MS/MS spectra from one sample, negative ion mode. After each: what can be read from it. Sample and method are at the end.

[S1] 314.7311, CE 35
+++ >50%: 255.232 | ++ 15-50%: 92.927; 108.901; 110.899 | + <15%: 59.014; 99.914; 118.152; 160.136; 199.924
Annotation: Likely inorganic or metal-containing ion. (p = 0.80). RT 1301 s.

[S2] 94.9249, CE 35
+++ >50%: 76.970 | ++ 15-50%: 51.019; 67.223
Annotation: Likely inorganic or metal-containing ion. This scan alone may not settle the call. (p = 0.78). RT 1295 s.

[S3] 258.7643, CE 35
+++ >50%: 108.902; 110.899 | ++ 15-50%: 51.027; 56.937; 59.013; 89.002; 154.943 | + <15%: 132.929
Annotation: Likely inorganic or metal-containing ion. This scan alone may not settle the call. (p = 0.78). RT 1300 s.

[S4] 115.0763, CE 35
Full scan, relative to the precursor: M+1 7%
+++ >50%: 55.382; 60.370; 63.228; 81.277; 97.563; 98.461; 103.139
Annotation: Ion formula probably C6H11O2-. This scan alone may not settle the call. Much of the strong signal is not assigned to this ion. RT 1307 s.

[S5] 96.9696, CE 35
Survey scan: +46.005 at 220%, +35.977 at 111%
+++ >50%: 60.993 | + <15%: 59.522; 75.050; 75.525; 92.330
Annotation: Precursor loses HCl to 60.993. Ion formula probably CH2ClO3-. This scan alone may not settle the call. (p = 0.88). RT 1308 s.
Ranked candidates: 20% Carbonic acid, O=C(O)O as [M+Cl]- | 5% chloromethanetriol, OC(O)(O)Cl as [M-H]- | 75% not listed

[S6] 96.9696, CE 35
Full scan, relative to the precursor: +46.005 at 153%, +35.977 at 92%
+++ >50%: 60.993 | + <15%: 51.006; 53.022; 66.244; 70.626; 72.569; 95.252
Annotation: Precursor loses HCl to 60.993. Ion formula probably CH2ClO3-. This scan alone may not settle the call. (p = 0.88). RT 1298 s.
Ranked candidates: 20% Carbonic acid, O=C(O)O as [M+Cl]- | 6% chloromethanetriol, OC(O)(O)Cl as [M-H]- | 74% not listed

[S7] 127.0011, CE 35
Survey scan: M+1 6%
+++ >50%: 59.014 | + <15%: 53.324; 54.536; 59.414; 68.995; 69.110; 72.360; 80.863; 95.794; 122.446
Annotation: Ion formula probably C3H2F3O2-. This scan alone may not settle the call. Much of the strong signal is not assigned to this ion. RT 1305 s.

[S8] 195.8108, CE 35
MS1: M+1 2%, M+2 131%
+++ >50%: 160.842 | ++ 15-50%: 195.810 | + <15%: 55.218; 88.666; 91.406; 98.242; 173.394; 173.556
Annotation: Likely inorganic or metal-containing ion. This scan alone may not settle the call. (p = 0.78). RT 1296 s.

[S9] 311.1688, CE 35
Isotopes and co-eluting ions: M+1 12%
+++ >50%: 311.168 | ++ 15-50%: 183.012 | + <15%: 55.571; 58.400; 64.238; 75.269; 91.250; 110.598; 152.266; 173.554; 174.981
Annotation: Composition C17H27O3S-; not identified further. This scan alone may not settle the call. RT 1309 s.

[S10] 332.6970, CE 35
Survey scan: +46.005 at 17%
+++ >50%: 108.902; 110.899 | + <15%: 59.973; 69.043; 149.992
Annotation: Likely inorganic or metal-containing ion. (p = 0.65). RT 1294 s.

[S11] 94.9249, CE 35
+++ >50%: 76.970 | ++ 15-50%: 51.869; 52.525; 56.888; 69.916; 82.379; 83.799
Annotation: Likely inorganic or metal-containing ion. This scan alone may not settle the call. (p = 0.78). RT 1300 s.

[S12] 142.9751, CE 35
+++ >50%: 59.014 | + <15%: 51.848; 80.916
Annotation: Ion formula probably C2H4ClO5-. This ion alone may not settle the call. (p = 0.81) The spectrum may be mixed. RT 1305 s.

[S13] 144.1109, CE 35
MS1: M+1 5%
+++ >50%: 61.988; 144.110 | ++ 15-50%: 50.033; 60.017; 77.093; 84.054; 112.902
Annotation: Ion formula probably C8H15O2-. What was isolated is the M+1 isotope of that ion. RT 1311 s.

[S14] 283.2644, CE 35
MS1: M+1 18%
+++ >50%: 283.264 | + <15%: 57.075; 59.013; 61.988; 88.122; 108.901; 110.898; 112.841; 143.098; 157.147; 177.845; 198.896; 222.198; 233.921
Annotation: Ion formula probably C18H35O2-. RT 1303 s.

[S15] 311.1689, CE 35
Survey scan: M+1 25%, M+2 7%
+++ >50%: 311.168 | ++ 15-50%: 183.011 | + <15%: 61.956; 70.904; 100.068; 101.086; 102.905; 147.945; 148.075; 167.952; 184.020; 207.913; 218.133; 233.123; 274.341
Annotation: Composition C17H27O3S-; not identified further. This scan alone may not settle the call. RT 1304 s.

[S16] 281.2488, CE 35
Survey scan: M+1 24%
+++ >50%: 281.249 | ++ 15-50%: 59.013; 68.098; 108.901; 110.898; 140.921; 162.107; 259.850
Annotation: Ion formula probably C18H33O2-. This scan alone may not settle the call. Much of the strong signal is not assigned to this ion. RT 1295 s.

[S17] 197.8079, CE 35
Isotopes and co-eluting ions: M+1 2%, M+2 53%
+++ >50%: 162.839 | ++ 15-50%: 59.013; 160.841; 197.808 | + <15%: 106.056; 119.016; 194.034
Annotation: Likely inorganic or metal-containing ion. (p = 0.80). RT 1294 s.

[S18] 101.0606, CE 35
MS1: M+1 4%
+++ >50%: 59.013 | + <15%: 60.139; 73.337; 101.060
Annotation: Precursor loses C3H6 to 59.013. Likely formula C5H10O2 ([M-H]-, ion C5H9O2-). This scan alone may not settle the call. (p = 0.82). RT 1305 s.

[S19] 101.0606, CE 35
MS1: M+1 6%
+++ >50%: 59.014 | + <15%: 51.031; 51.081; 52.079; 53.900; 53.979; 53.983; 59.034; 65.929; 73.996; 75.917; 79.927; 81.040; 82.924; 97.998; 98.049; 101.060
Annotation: Precursor loses C3H6 to 59.014. Likely formula C5H10O2 ([M-H]-, ion C5H9O2-). This scan alone may not settle the call. (p = 0.76). RT 1311 s.

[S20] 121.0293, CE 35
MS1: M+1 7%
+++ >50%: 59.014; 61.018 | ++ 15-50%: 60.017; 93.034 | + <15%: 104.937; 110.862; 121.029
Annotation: Precursor loses CO to 93.034. Likely formula C7H6O2 ([M-H]-, ion C7H5O2-). RT 1305 s.

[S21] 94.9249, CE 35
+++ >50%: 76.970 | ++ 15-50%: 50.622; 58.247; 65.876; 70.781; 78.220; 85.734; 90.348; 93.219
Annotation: Likely inorganic or metal-containing ion. This scan alone may not settle the call. (p = 0.78). RT 1305 s.

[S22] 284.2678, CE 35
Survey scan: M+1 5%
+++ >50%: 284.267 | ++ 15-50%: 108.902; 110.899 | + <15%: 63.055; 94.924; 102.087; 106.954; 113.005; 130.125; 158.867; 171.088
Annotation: Composition C18H35O2-; not identified further. What was isolated is the M+1 isotope of that ion. RT 1299 s.

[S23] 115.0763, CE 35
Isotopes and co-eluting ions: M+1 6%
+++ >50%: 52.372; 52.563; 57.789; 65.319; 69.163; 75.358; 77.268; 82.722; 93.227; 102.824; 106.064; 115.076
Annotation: Ion formula probably C6H11O2-. This scan alone may not settle the call. Much of the strong signal is not assigned to this ion. RT 1297 s.

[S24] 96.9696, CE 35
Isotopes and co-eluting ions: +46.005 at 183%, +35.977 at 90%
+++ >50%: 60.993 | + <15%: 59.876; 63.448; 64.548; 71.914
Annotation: Precursor loses HCl to 60.993. Ion formula probably CH2ClO3-. This scan alone may not settle the call. (p = 0.88). RT 1303 s.
Ranked candidates: 20% Carbonic acid, O=C(O)O as [M+Cl]- | 5% chloromethanetriol, OC(O)(O)Cl as [M-H]- | 75% not listed

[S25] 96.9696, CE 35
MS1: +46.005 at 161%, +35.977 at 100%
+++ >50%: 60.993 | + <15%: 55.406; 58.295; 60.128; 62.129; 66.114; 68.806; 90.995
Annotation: Precursor loses HCl to 60.993. Ion formula probably CH2ClO3-. This scan alone may not settle the call. (p = 0.88). RT 1293 s.
Ranked candidates: 20% Carbonic acid, O=C(O)O as [M+Cl]- | 5% chloromethanetriol, OC(O)(O)Cl as [M-H]- | 75% not listed

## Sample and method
Source: Vibrio cholerae
Acquired on: Thermo Fusion Orbitrap
Material: bacterial cells
Strain: N16961 background
Method: hilic neg
Sample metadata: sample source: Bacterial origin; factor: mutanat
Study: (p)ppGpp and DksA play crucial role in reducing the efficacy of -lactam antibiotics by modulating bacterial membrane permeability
